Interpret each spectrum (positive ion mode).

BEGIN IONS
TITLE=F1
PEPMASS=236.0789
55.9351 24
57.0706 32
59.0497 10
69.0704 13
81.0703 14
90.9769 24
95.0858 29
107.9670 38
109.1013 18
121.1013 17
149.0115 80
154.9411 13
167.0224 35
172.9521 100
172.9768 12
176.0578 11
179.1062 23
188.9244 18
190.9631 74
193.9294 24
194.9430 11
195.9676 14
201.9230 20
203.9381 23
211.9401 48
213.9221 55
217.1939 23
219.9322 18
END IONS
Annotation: Low-mass fragments fit 81.0703 C6H9+, 69.0704 C5H9+, 59.0497 C3H7O+, 57.0706 C4H9+. tR 2.5 min.

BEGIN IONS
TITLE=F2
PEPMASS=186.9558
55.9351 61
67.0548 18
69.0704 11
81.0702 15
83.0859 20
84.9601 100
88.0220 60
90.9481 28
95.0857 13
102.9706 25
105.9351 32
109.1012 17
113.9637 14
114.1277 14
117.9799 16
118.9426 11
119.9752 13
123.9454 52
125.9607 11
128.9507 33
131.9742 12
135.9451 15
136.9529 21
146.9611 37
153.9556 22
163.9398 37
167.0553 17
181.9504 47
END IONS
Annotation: Reads as inorganic or metal-containing ion. Confidence 0.80. tR 2.1 min.

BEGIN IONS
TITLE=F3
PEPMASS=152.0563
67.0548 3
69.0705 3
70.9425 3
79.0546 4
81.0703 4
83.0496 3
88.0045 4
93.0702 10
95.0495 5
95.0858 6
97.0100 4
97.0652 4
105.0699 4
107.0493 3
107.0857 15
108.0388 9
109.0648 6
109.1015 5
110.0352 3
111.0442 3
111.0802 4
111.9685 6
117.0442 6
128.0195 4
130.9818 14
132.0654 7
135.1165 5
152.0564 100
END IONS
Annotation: Low-mass fragments fit 111.0442 C6H7O2+, 110.0352 C4H4N3O+, 107.0493 C7H7O+, 83.0496 C5H7O+. tR 2.1 min.

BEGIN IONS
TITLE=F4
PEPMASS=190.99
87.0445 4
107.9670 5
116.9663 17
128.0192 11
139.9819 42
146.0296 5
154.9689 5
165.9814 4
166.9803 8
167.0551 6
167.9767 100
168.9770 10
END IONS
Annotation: Reads as inorganic or metal-containing ion. Confidence 0.80. tR 2.5 min.

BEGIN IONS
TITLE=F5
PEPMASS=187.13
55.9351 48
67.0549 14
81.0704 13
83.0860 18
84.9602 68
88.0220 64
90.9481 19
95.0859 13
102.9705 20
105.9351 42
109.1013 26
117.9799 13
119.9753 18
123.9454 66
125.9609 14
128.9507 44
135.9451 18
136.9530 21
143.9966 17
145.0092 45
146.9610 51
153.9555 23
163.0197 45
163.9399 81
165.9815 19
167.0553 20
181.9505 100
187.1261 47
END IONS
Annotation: No confident match or formula. tR 2.4 min.

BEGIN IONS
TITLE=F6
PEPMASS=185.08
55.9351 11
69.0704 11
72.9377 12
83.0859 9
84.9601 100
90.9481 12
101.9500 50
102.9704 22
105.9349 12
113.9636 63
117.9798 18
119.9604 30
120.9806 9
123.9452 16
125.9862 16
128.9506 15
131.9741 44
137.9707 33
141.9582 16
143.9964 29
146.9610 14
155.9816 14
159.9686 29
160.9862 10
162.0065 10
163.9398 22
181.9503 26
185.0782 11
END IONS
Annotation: Reads as inorganic or metal-containing ion. Confidence 0.80. tR 2.2 min.

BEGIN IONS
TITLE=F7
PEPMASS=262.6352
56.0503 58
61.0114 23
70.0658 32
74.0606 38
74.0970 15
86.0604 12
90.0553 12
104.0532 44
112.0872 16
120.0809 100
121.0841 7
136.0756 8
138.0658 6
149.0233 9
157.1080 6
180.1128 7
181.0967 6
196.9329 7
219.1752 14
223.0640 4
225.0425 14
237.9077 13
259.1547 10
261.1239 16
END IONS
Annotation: Unknown. tR 2.1 min.

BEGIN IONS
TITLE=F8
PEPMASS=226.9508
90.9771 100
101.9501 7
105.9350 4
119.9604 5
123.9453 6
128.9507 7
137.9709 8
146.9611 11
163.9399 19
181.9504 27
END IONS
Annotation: Reads as inorganic or metal-containing ion. Confidence 0.65. tR 2.5 min.

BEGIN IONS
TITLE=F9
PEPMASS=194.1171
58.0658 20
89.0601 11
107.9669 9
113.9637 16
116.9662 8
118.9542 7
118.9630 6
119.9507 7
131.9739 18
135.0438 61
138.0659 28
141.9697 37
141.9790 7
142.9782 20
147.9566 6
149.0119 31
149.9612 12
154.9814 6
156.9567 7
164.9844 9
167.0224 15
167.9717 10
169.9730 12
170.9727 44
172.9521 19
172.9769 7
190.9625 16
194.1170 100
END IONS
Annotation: Low-mass fragments fit 138.0659 C6H8N3O+, 89.0601 C4H9O2+, 58.0658 C3H8N+. Often a marker: 89.0601 (polyethylene glycol unit); isomers are possible. tR 2.6 min.

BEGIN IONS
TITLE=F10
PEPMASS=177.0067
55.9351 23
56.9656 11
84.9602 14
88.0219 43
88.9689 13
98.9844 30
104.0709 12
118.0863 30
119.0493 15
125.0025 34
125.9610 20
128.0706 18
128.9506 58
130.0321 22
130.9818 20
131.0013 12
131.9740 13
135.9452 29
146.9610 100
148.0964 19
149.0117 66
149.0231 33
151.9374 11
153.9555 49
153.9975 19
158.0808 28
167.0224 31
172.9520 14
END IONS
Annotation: Not annotated. tR 3.2 min.

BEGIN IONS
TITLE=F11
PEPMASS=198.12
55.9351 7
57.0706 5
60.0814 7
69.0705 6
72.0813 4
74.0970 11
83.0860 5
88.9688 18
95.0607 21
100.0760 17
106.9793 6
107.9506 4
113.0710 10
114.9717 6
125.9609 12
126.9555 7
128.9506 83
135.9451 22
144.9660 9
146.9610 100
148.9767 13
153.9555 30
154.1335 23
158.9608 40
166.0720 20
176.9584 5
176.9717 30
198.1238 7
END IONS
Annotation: Low-mass fragments fit 100.0760 C5H10NO+, 74.0970 C4H12N+, 69.0705 C5H9+, 60.0814 C3H10N+. tR 2.5 min.

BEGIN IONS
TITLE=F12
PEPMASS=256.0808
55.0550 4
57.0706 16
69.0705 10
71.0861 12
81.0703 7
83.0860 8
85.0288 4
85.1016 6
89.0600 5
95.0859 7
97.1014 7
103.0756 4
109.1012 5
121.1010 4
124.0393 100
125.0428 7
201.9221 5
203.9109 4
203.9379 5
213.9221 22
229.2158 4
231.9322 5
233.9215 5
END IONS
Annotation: Low-mass fragments fit 124.0393 C6H6NO2+, 97.1014 C7H13+, 95.0859 C7H11+, 89.0600 C4H9O2+, 83.0860 C6H11+, 81.0703 C6H9+, 71.0861 C5H11+, 69.0705 C5H9+, 57.0706 C4H9+. tR 2.9 min.

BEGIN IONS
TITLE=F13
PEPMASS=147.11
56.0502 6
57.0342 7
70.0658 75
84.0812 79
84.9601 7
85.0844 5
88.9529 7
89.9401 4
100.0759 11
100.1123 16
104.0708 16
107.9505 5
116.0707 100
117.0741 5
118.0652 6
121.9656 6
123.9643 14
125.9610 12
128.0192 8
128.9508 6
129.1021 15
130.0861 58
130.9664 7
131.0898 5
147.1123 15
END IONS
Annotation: No annotation. tR 2.4 min.

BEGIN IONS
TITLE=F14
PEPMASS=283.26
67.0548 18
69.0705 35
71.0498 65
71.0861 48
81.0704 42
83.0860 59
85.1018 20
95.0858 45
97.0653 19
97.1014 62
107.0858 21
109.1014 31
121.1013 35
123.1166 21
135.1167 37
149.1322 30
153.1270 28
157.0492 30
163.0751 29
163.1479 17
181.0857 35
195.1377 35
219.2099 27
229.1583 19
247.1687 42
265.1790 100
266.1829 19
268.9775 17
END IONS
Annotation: Low-mass fragments fit 83.0860 C6H11+, 81.0704 C6H9+, 71.0861 C5H11+, 71.0498 C4H7O+, 69.0705 C5H9+, 67.0548 C5H7+. tR 2.2 min.

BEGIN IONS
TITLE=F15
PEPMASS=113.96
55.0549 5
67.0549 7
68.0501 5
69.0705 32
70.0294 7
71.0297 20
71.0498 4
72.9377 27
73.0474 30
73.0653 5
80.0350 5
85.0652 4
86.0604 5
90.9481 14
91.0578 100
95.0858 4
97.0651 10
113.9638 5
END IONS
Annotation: Unknown. tR 2.9 min.

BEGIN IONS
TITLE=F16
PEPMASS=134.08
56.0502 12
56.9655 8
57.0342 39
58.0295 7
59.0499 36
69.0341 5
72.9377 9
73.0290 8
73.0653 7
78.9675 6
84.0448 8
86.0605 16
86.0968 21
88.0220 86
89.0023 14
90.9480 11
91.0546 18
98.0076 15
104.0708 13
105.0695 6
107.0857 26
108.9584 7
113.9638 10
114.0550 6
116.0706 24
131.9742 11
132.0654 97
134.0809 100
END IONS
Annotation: Low-mass fragments fit 132.0654 C5H10NO3+, 116.0706 C5H10NO2+, 104.0708 C4H10NO2+, 86.0968 C5H12N+, 86.0605 C4H8NO+, 73.0653 C4H9O+, 73.0290 C3H5O2+, 59.0499 C3H7O+, 57.0342 C3H5O+, 56.0502 C3H6N+. Often a marker: 86.0968 (leucine or isoleucine immonium); isomers are possible. tR 3.4 min.

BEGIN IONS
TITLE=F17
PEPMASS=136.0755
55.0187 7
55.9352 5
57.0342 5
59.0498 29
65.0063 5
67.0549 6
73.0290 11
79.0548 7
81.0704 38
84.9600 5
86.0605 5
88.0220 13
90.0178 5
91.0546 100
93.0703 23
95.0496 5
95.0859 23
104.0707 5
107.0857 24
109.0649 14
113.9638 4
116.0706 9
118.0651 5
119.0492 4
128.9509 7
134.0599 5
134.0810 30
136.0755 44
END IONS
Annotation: Low-mass fragments fit 118.0651 C8H8N+, 116.0706 C5H10NO2+, 109.0649 C7H9O+, 93.0703 C7H9+, 91.0546 C7H7+, 86.0605 C4H8NO+, 81.0704 C6H9+, 79.0548 C6H7+, 67.0549 C5H7+, 59.0498 C3H7O+, 57.0342 C3H5O+. Often a marker: 91.0546 (benzyl or tropylium); isomers are possible. tR 3.2 min.

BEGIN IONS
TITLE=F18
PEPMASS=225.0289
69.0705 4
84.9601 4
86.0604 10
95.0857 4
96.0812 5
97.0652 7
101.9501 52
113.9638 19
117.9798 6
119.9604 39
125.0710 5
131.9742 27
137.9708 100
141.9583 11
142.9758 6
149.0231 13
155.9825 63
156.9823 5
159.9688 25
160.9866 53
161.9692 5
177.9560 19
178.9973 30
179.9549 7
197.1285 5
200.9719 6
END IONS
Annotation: Reads as inorganic or metal-containing ion. Confidence 0.80. tR 2.6 min.

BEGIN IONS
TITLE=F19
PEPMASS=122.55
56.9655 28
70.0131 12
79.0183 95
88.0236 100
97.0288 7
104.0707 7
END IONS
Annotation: Not annotated. tR 2.1 min.

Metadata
Organism: Nostoc punctiforme
Mass spectrometer: Q Exactive
Preparation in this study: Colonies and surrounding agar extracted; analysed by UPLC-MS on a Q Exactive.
Genotype: wild type
Extract: colony and surrounding agar
Medium: BG110 agar (no nitrogen)
Strain: ATCC 29133 (PCC 73102)
Title: Nostoc punctiforme ATCC 29133
